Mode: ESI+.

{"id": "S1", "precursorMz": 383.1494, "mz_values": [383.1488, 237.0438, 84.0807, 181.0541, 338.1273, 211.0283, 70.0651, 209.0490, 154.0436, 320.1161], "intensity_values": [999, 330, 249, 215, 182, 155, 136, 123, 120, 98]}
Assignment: Losses from the precursor: CH3NO to 338.1273. Fragments with one fitting formula: 84.0807 C5H10N+, 70.0651 C4H8N+. RT 3.0 min.

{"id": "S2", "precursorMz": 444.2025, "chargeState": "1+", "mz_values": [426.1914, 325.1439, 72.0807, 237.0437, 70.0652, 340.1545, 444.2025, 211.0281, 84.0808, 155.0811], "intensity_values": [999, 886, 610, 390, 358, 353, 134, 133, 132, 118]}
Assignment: Losses from the precursor: H2O to 426.1914. Fragments with one fitting formula: 84.0808 C5H10N+, 72.0807 C4H10N+, 70.0652 C4H8N+. RT 2.8 min.

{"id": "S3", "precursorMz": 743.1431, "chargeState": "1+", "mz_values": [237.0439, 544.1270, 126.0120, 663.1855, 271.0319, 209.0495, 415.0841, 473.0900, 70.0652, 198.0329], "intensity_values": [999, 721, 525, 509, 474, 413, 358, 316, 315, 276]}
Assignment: Fragments with one fitting formula: 70.0652 C4H8N+. RT 3.2 min.

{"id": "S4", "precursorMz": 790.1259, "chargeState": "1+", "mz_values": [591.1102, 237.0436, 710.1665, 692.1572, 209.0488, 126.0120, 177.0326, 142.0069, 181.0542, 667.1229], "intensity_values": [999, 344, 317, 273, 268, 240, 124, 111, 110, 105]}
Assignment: No confident match or formula. RT 3.1 min.

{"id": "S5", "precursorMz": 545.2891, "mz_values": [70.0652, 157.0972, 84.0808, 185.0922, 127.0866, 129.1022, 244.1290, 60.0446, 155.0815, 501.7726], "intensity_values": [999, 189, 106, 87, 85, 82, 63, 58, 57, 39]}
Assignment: Fragments with one fitting formula: 84.0808 C5H10N+, 70.0652 C4H8N+, 60.0446 C2H6NO+. RT 3.1 min.

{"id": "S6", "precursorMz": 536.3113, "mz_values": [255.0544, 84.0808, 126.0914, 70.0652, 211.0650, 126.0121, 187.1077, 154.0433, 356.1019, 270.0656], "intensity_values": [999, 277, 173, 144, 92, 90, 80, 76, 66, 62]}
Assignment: Fragments with one fitting formula: 84.0808 C5H10N+, 70.0652 C4H8N+. RT 3.0 min.

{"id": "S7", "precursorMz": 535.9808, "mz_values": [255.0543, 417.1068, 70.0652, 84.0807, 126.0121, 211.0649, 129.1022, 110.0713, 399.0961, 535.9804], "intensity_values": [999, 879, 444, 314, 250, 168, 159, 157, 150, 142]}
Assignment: Fragments with one fitting formula: 84.0807 C5H10N+, 70.0652 C4H8N+. RT 2.8 min.

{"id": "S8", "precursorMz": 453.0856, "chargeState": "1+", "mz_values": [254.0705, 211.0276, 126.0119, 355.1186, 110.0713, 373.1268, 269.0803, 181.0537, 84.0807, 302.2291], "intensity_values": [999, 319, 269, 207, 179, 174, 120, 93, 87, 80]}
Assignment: Losses from the precursor: SO3 to 373.1268. Fragments with one fitting formula: 84.0807 C5H10N+. RT 2.2 min.

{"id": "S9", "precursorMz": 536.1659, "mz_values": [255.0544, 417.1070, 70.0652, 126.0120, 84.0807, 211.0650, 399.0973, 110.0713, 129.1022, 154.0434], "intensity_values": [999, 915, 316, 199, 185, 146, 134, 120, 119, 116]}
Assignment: Fragments with one fitting formula: 84.0807 C5H10N+, 70.0652 C4H8N+. RT 2.8 min.

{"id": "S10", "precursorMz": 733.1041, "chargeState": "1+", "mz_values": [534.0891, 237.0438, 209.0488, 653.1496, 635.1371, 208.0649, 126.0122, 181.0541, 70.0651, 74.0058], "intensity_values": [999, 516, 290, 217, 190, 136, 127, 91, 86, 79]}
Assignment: Losses from the precursor: SO3 to 653.1496. Fragments with one fitting formula: 70.0651 C4H8N+. RT 3.1 min.

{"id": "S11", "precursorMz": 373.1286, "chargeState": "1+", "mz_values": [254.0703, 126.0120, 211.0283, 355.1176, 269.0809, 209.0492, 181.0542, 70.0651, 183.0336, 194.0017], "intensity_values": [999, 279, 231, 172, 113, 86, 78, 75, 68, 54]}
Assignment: Losses from the precursor: H2O to 355.1176. Fragments with one fitting formula: 70.0651 C4H8N+. RT 2.2 min.

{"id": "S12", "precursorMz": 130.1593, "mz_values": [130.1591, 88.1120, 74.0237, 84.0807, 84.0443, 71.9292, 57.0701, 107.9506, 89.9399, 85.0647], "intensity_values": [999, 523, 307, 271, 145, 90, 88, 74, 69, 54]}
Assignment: Tentative composition C8H20N+. RT 2.4 min.

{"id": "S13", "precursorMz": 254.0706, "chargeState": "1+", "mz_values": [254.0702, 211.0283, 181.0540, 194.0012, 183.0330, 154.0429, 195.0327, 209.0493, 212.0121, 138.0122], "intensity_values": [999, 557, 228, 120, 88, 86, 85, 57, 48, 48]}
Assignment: Losses from the precursor: CH3NO to 209.0493. RT 2.2 min.

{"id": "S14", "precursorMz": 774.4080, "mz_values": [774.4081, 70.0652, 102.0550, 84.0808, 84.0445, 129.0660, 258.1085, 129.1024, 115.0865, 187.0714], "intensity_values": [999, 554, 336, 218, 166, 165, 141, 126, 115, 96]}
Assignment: Fragments with one fitting formula: 115.0865 C5H11N2O+, 102.0550 C4H8NO2+, 84.0808 C5H10N+, 84.0445 C4H6NO+, 70.0652 C4H8N+. RT 3.2 min.

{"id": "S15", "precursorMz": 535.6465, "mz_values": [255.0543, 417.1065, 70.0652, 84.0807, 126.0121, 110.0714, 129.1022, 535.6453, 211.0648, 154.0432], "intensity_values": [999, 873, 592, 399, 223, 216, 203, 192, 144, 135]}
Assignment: Fragments with one fitting formula: 84.0807 C5H10N+, 70.0652 C4H8N+. RT 2.8 min.

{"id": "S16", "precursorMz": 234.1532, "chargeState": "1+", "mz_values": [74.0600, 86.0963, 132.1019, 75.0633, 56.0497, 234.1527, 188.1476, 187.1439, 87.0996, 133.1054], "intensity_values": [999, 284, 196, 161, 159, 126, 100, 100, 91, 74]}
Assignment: Tentatively Ile-Thr, CCC(C)C(N)C(=O)NC(C(=O)O)C(C)O or a related isomer (C10H20N2O4, [M+H]+). Likely class: Carboxylic acids and derivatives. What was isolated is the M+1 isotope of that ion. RT 2.1 min.

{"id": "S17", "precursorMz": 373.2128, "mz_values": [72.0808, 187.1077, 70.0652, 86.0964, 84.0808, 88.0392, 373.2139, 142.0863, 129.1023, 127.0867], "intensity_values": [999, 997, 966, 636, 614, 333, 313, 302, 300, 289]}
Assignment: Possibly a dimer of the ion at 187.1077. Fragments with one fitting formula: 88.0392 C3H6NO2+, 86.0964 C5H12N+, 84.0808 C5H10N+, 72.0808 C4H10N+, 70.0652 C4H8N+. Candidate ion formulas, none certain: C21H29N2O4+, score 0.18. RT 3.1 min.

{"id": "S18", "precursorMz": 582.1647, "chargeState": "1+", "mz_values": [502.2076, 383.1487, 84.0808, 237.0440, 484.1967, 398.1595, 129.1022, 209.0490, 181.0543, 126.0119], "intensity_values": [999, 624, 552, 398, 370, 128, 120, 100, 96, 78], "label": ["C19H32N7O7S+ (loss of SO3)", "", "C5H10N+", "", "C19H30N7O6S+ (loss of H2O4S)", "", "C6H13N2O+", "", "", "C4H4N3S+"]}
Assignment: [M+H]+ of C19H31N7O10S2; best candidate, uncertain: aztreonyl-lysine, CC(NS(=O)(=O)O)C(NC(=O)C(=NOC(C)(C)C(=O)O)c1csc(N)n1)C(=O)NCCCCC(N)C(=O)O. RT 2.3 min.
Candidates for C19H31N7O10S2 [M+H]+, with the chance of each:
  aztreonyl-lysine, CC(NS(=O)(=O)O)C(NC(=O)C(=NOC(C)(C)C(=O)O)c1csc(N)n1)C(=O)NCCCCC(N)C(=O)O (0.55)
  other (0.45)

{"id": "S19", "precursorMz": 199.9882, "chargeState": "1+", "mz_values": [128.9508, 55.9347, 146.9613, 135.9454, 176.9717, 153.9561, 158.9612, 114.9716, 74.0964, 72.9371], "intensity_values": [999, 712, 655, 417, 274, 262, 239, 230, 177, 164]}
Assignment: Reads as inorganic or metal-containing ion. RT 2.7 min.

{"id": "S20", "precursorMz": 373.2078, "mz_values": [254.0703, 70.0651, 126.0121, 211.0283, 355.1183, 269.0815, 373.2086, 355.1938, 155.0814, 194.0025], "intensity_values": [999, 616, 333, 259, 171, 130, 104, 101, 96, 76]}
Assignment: Ion formula C16H29N4O6+; adduct and structure open. A better scan would help confirm this. Some main peaks are unassigned, so the spectrum may be mixed. RT 2.3 min.

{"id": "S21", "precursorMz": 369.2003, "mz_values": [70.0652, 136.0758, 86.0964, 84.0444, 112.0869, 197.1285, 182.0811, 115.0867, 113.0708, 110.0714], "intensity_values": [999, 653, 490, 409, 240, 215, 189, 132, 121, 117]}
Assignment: Fragments with one fitting formula: 115.0867 C5H11N2O+, 113.0708 C5H9N2O+, 86.0964 C5H12N+, 84.0444 C4H6NO+, 70.0652 C4H8N+. Candidate ion formulas, none certain: C18H29N2O6+, score 0.08. RT 3.1 min.

{"id": "S22", "precursorMz": 530.2942, "chargeState": "1+", "mz_values": [70.0652, 513.2666, 530.2913, 155.0815, 238.1183, 113.0710, 210.1235, 74.0599, 72.0808, 256.1292], "intensity_values": [999, 317, 155, 114, 109, 98, 74, 73, 60, 57], "label": ["C4H8N+", "C22H37N6O8+ (loss of NH3)", "C22H40N7O8+ precursor", "C7H11N2O2+", "C11H16N3O3+", "C5H9N2O+", "C10H16N3O2+", "C3H8NO+", "C4H10N+", ""]}
Assignment: Likely formula C22H39N7O8 ([M+H]+, ion C22H40N7O8+). RT 3.1 min.

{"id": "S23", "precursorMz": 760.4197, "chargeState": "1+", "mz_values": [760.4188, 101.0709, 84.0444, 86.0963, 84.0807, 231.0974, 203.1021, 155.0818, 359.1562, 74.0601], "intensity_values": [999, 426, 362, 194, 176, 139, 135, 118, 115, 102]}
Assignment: Fragments with one fitting formula: 101.0709 C4H9N2O+, 86.0963 C5H12N+, 84.0807 C5H10N+, 84.0444 C4H6NO+, 74.0601 C3H8NO+. RT 2.8 min.

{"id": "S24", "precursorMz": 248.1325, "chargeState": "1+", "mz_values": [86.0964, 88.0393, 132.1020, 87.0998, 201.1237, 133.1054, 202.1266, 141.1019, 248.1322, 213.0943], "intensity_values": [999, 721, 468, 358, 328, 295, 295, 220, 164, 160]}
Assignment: Tentatively aspartylleucine, CC(C)CC(NC(=O)C(N)CC(=O)O)C(=O)O or a related isomer (C10H18N2O5, [M+H]+). What was isolated is the M+1 isotope of that ion. RT 2.7 min.

{"id": "S25", "precursorMz": 374.1127, "chargeState": "1+", "mz_values": [255.0544, 126.0121, 211.0648, 166.0434, 154.0434, 356.1019, 270.0652, 194.0383, 99.0553, 56.0497], "intensity_values": [999, 163, 113, 93, 91, 77, 67, 64, 59, 38], "label": ["C9H11N4O3S+ (loss of C4H9NO3)", "C4H4N3S+", "", "C7H8N3S+", "C6H8N3S+", "C13H18N5O5S+ (loss of H2O)", "C9H12N5O3S+ (loss of C4H8O3)", "C8H8N3OS+ (loss of C5H12N2O5)", "C4H7N2O+", ""]}
Assignment: [M+H]+ of C13H19N5O6S; best candidate, uncertain: CC(N)C(NC(=O)C(=NOC(C)(C)C(=O)O)c1csc(N)n1)C(=O)O. Likely class: Carboxylic acids and derivatives. RT 3.0 min.
Candidates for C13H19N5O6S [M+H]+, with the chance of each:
  CC(N)C(NC(=O)C(=NOC(C)(C)C(=O)O)c1csc(N)n1)C(=O)O (0.68)
  other (0.32)

{"id": "S26", "precursorMz": 484.2025, "chargeState": "1+", "mz_values": [84.0444, 101.0710, 116.0706, 484.1961, 369.1394, 70.0652, 227.1023, 84.0808, 398.1602, 241.0818], "intensity_values": [999, 531, 523, 443, 342, 337, 235, 198, 164, 155], "label": ["C4H6NO+", "C4H9N2O+", "C5H10NO2+", "", "C15H21N4O7+ (loss of C5H9NO2)", "C4H8N+", "C10H15N2O4+", "C5H10N+", "", "C10H13N2O5+"]}
Assignment: Likely formula C20H29N5O9 ([M+H]+, ion C20H30N5O9+). RT 2.9 min.
Candidates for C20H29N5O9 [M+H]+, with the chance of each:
  NC(=O)CCC(NC(=O)C(CCC(=O)O)NC(=O)C1CCC(=O)N1)C(=O)N1CCCC1C(=O)O (in silico) (0.12)
  other (0.88)

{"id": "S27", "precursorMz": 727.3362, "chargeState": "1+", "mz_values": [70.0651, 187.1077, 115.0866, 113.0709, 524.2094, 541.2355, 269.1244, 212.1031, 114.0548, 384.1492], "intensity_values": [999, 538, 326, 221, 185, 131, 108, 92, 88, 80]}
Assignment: Fragments with one fitting formula: 115.0866 C5H11N2O+, 114.0548 C5H8NO2+, 113.0709 C5H9N2O+, 70.0651 C4H8N+. RT 3.0 min.

{"id": "S28", "precursorMz": 348.1767, "mz_values": [201.1233, 86.0964, 70.0651, 229.1181, 88.0393, 120.0655, 330.1650, 141.1020, 74.0600, 156.1020], "intensity_values": [999, 976, 221, 212, 177, 169, 161, 133, 100, 90], "label": ["C9H17N2O3+ (loss of C5H9NO4)", "C5H12N+", "C4H8N+", "C10H17N2O4+ (loss of C4H9NO3)", "C3H6NO2+", "C4H10NO3+", "C14H24N3O6+ (loss of H2O)", "C7H13N2O+", "C3H8NO+", "C8H14NO2+ (loss of C6H12N2O5)"]}
Assignment: Tentatively Ile-Asp-Thr, CCC(C)C(N)C(=O)NC(CC(=O)O)C(=O)NC(C(=O)O)C(C)O or a related isomer (C14H25N3O7, [M+H]+). Likely class: Polypeptides. RT 2.7 min.
Candidates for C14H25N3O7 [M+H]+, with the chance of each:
  Ile-Asp-Thr, CCC(C)C(N)C(=O)NC(CC(=O)O)C(=O)NC(C(=O)O)C(C)O (0.35)
  Leu-Asp-Thr, CC(C)CC(N)C(=O)NC(CC(=O)O)C(=O)NC(C(=O)O)C(C)O (0.05)
  other (0.60)

{"id": "S29", "precursorMz": 337.1506, "chargeState": "1+", "mz_values": [120.0808, 177.1022, 205.0972, 133.0608, 76.0393, 319.1395, 262.1183], "intensity_values": [999, 526, 180, 101, 68, 39, 28], "label": ["C8H10N+", "C10H13N2O+ (loss of C5H8N2O4)", "C11H13N2O2+ (loss of C4H8N2O3)", "C4H9N2O3+", "C2H6NO2+", "", ""]}
Assignment: Tentatively NCC(=O)NC(Cc1ccccc1)C(=O)NCC(=O)NCC(=O)O or a related isomer (C15H20N4O5, [M+H]+). RT 3.0 min.
Candidates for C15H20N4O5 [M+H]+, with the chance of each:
  NCC(=O)NC(Cc1ccccc1)C(=O)NCC(=O)NCC(=O)O (0.68)
  other (0.32)

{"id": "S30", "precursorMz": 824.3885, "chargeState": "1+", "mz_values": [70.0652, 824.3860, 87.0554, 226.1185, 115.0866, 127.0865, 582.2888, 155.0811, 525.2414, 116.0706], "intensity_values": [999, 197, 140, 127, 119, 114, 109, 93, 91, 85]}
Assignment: Fragments with one fitting formula: 116.0706 C5H10NO2+, 115.0866 C5H11N2O+, 87.0554 C3H7N2O+, 70.0652 C4H8N+. RT 3.2 min.

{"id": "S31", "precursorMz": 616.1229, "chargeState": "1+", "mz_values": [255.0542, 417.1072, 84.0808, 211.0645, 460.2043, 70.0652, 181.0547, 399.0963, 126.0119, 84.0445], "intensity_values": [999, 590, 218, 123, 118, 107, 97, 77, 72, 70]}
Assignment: Fragments with one fitting formula: 84.0808 C5H10N+, 84.0445 C4H6NO+, 70.0652 C4H8N+. RT 2.8 min.

{"id": "S32", "precursorMz": 502.2078, "chargeState": "1+", "mz_values": [383.1488, 484.1966, 84.0807, 237.0437, 398.1591, 167.0814, 126.0120, 338.1272, 181.0541, 353.1375], "intensity_values": [999, 678, 657, 320, 188, 131, 104, 102, 90, 80], "label": ["", "C19H30N7O6S+ (loss of H2O)", "C5H10N+", "", "", "C8H11N2O2+", "C4H4N3S+", "", "", ""]}
Assignment: Likely formula C19H31N7O7S ([M+H]+, ion C19H32N7O7S+). RT 3.0 min.
Candidates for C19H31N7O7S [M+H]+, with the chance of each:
  CC(N)C(NC(=O)C(=NOC(C)(C)C(=O)O)c1csc(N)n1)C(=O)NCCCCC(N)C(=O)O (in silico) (0.12)
  CC(N)C(NC(=O)C(=NOC(C)(C)C(=O)O)c1csc(N)n1)C(=O)NC(CCCCN)C(=O)O (in silico) (0.04)
  other (0.84)

{"id": "S33", "precursorMz": 356.1020, "mz_values": [356.1016, 270.0653, 253.0388, 211.0826, 207.0334, 116.0706, 56.0497, 102.0551, 110.0713, 70.0652], "intensity_values": [999, 966, 551, 251, 158, 123, 116, 104, 102, 91], "label": ["C13H18N5O5S+ precursor", "C9H12N5O3S+ (loss of C4H6O2)", "C9H9N4O3S+ (loss of C4H9NO2)", "C8H11N4O3+ (loss of C5H7NO2S)", "", "C5H10NO2+", "C3H6N+", "C4H8NO2+", "C5H8N3+", "C4H8N+"]}
Assignment: Likely formula C13H17N5O5S ([M+H]+, ion C13H18N5O5S+). RT 3.0 min.
Candidates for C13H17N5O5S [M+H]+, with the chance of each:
  CC1NC(=O)C1NC(=O)C(=NOC(C)(C)C(=O)O)c1csc(N)n1 (0.48)
  CC1C(NC(=O)C(=N)c2csc(N)n2)C(=O)N1OC(=O)C(C)(C)O (0.08)
  other (0.44)

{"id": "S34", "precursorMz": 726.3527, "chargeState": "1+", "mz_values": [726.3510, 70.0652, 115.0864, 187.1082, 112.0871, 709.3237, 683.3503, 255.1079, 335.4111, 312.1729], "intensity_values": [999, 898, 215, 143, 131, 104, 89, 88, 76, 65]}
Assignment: Losses from the precursor: NH3 to 709.3237. Fragments with one fitting formula: 115.0864 C5H11N2O+, 70.0652 C4H8N+. Candidate ion formulas, none certain: C41H52N5O3S2+, score 0.28; C45H48N3O6+, score 0.12. RT 2.4 min.

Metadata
Source: Homo sapiens
Mass spectrometer: Q Exactive
Run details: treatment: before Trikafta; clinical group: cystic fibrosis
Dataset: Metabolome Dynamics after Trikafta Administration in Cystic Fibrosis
